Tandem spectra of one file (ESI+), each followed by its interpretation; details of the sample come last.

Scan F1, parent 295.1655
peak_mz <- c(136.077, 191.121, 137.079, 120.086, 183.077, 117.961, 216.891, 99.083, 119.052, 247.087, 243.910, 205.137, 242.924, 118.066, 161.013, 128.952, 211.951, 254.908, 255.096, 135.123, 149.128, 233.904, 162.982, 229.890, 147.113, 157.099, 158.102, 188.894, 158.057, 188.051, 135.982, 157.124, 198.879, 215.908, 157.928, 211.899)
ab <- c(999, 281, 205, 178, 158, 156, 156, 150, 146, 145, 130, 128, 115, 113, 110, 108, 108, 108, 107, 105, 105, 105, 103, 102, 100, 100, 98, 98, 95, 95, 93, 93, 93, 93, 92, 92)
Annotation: Best ion formula, uncertain: C15H23N2O4+. Much of the strong signal is not assigned to this ion. RT 2.1 min.

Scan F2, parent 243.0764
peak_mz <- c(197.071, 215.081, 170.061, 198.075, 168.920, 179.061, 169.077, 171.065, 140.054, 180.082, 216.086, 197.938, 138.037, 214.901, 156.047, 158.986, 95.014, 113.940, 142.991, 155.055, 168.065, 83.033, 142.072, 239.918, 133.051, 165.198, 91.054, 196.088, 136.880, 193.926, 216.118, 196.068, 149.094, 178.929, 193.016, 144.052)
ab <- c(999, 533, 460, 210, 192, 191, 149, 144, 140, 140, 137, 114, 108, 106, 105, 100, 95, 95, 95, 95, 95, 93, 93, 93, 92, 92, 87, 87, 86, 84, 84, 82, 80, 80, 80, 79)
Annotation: Likely formula C13H10N2O3 ([M+H]+, ion C13H11N2O3+). Estimated probability 0.71. RT 2.6 min.
Annotated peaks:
215.081 C12H11N2O2+ (CO lost)
197.071 C12H9N2O+ (CH2O2 lost)
179.061 C12H7N2+ (CH2O2 + H2O lost)
170.061 C11H8NO+ (C2H3NO2 lost)
169.077 C11H9N2+ (C2H2O3 lost)
95.014 C5H3O2+ (C8H8N2O lost)
91.054 C7H7+ (C6H4N2O3 lost)

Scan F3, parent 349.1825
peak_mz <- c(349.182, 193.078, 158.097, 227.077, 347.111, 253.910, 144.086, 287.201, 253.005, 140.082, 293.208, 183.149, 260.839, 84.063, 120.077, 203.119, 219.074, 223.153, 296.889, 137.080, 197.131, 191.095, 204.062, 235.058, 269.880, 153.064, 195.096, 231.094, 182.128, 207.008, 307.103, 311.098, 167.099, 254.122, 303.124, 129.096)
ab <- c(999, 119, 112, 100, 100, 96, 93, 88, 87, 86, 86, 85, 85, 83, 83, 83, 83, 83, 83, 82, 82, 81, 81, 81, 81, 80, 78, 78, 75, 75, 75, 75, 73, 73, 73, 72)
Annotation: Best ion formula, uncertain: C14H30NaO8+. This ion alone may not settle the call. RT 2.8 min.

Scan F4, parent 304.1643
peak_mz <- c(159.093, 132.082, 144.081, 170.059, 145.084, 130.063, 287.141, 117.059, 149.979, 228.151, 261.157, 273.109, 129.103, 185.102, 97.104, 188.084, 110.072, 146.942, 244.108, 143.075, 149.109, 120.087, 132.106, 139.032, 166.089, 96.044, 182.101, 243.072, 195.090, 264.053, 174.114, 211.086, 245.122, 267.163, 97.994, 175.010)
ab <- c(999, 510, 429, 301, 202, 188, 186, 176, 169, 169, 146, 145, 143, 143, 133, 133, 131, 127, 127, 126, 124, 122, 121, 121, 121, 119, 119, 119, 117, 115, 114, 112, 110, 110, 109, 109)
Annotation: Likely formula C16H21N3O3 ([M+H]+, ion C16H22N3O3+). Class: Carboxylic acids and derivatives. Estimated probability 0.76. RT 2.9 min.
Annotated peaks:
287.141 C16H19N2O3+ (NH3 lost)
244.108 C13H14N3O2+ (C3H8O lost)
228.151 C14H18N3+ (C2H4O3 lost)
211.086 C13H11N2O+ (C3H11NO2 lost)
174.114 C8H16NO3+ (C8H6N2 lost)
170.059 C11H8NO+ (C5H14N2O2 lost)
166.089 C9H12NO2+ (C7H10N2O lost)
159.093 C10H11N2+ (C6H11NO3 lost)
149.109 C9H13N2+ (C7H9NO3 lost)
144.081 C10H10N+ (C6H12N2O3 lost)
132.082 C9H10N+ (C7H12N2O3 lost)
129.103 C6H13N2O+ (C10H9NO2 lost)
110.072 C5H8N3+ (C11H14O3 lost)
96.044 C5H6NO+
Ranked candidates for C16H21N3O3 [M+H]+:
tryptophylvaline, CC(C)C(NC(=O)C(N)Cc1c[nH]c2ccccc12)C(=O)O, p=21%
something else, p=79%

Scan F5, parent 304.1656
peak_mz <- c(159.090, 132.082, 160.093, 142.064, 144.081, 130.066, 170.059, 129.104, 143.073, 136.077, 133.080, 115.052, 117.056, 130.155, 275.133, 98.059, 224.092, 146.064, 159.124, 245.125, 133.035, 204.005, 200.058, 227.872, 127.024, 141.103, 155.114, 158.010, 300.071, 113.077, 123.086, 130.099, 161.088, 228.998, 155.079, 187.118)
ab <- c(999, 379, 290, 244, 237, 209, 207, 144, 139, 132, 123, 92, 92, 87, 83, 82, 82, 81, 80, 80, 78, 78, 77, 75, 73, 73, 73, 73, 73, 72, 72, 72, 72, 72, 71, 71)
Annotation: Tentatively Val-trp, CC(C)C(N)C(=O)NC(Cc1c[nH]c2ccccc12)C(=O)O or a related isomer (C16H21N3O3, [M+H]+). Class: Carboxylic acids and derivatives. This scan alone may not settle the call. Estimated probability 0.53. RT 2.9 min.
Annotated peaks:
170.059 C11H8NO+ (C5H14N2O2 lost)
159.090 C10H11N2+ (C6H11NO3 lost)
144.081 C10H10N+ (C6H12N2O3 lost)
142.064 C10H8N+ (C6H14N2O3 lost)
141.103 C7H13N2O+ (C9H9NO2 lost)
136.077 C8H10NO+ (C8H12N2O2 lost)
132.082 C9H10N+ (C7H12N2O3 lost)
130.099 C5H12N3O+ (C11H10O2 lost)
130.066 C9H8N+ (C7H14N2O3 lost)
129.104 C6H13N2O+ (C10H9NO2 lost)
117.056 C5H9O3+ (C11H13N3 lost)
115.052 C4H7N2O2+ (C12H15NO lost)
98.059 C5H8NO+
Ranked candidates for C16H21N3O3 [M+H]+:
tryptophylvaline, CC(C)C(NC(=O)C(N)Cc1c[nH]c2ccccc12)C(=O)O, p=20%
2-(2-aminopentanoylamino)-3-(1H-indol-3-yl)propanoic acid, CCCC(N)C(=O)NC(Cc1c[nH]c2ccccc12)C(=O)O, p=6%
Val-trp, CC(C)C(N)C(=O)NC(Cc1c[nH]c2ccccc12)C(=O)O, p=5%
something else, p=69%

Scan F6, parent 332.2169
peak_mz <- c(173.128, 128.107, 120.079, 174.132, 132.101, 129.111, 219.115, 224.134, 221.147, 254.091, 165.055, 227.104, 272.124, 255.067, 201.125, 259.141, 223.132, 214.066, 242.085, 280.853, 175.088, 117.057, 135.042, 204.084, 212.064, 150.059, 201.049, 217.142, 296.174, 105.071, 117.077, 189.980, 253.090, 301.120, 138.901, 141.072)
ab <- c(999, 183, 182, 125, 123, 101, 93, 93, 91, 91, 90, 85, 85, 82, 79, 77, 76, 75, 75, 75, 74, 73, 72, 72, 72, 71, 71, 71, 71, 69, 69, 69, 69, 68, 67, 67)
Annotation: Likely formula C15H29N3O5 ([M+H]+, ion C15H30N3O5+). Class: Carboxylic acids and derivatives. This scan alone may not settle the call. Estimated probability 0.93. RT 3.4 min.
Annotated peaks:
219.115 C12H15N2O2+ (C3H15NO3 lost)
201.125 C9H17N2O3+ (C6H13NO2 lost)
175.088 C10H11N2O+ (C5H19NO4 lost)
173.128 C8H17N2O2+ (C7H13NO3 lost)
165.055 C9H9O3+ (C6H21N3O2 lost)
141.072 C11H9+ (C4H21N3O5 lost)
135.042 C3H7N2O4+ (C12H23NO lost)
132.101 C6H14NO2+
128.107 C7H14NO+
120.079 C8H10N+
105.071 C8H9+

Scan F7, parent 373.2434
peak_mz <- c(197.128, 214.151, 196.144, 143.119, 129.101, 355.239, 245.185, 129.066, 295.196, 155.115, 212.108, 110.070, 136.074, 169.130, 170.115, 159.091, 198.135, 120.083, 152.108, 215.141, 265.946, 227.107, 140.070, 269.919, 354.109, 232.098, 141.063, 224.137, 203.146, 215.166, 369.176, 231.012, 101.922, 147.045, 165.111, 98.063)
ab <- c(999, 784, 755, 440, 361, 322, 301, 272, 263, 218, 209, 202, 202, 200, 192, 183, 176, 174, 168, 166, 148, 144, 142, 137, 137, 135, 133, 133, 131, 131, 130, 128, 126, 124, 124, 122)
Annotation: Likely formula C17H32N4O5 ([M+H]+, ion C17H33N4O5+). This scan alone may not settle the call. Estimated probability 0.81. RT 3.4 min.
Annotated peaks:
295.196 C11H27N4O5+ (C6H6 lost)
245.185 C12H25N2O3+ (C5H8N2O2 lost)
215.166 C12H23O3+ (C5H10N4O2 lost)
212.108 C14H14NO+ (C3H19N3O4 lost)
203.146 C14H19O+ (C3H14N4O4 lost)
197.128 C10H17N2O2+ (C7H16N2O3 lost)
196.144 C10H18N3O+ (C7H15NO4 lost)
159.091 C10H11N2+
152.108 C9H14NO+
147.045 C9H7O2+
143.119 C7H15N2O+
140.070 C7H10NO2+
129.101 C6H13N2O+
129.066 C5H9N2O2+
120.083 C8H10N+
110.070 C5H8N3+

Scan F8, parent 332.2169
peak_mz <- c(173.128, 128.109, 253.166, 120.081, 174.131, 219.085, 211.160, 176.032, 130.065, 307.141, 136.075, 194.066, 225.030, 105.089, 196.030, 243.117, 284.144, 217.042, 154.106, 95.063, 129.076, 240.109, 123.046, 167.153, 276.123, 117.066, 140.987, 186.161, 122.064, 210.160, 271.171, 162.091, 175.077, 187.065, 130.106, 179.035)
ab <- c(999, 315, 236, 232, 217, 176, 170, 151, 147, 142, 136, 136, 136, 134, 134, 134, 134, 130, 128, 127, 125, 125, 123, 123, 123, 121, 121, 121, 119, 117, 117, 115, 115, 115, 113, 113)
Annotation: Likely formula C15H29N3O5 ([M+H]+, ion C15H30N3O5+). This scan alone may not settle the call. Estimated probability 0.91. RT 3.4 min.
Annotated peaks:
210.160 C11H20N3O+ (C4H10O4 lost)
186.161 C9H20N3O+ (C6H10O4 lost)
179.035 C9H7O4+ (C6H23N3O lost)
176.032 C4H6N3O5+ (C11H24 lost)
175.077 C11H11O2+ (C4H19N3O3 lost)
173.128 C8H17N2O2+ (C7H13NO3 lost)
167.153 C10H19N2+ (C5H11NO5 lost)
162.091 C10H12NO+ (C5H18N2O4 lost)
136.075 C8H10NO+ (C7H20N2O4 lost)
130.065 C9H8N+
128.109 C7H14NO+
123.046 C7H7O2+
120.081 C8H10N+
117.066 C4H9N2O2+

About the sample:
Sample origin: Homo sapiens
MS platform: maXis
Study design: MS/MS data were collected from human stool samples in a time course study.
Method: maXis instrument, MS/MS
Material: stool
Project: Human Stool Study from Human Stool
Tags: Human, Time Course, Stool
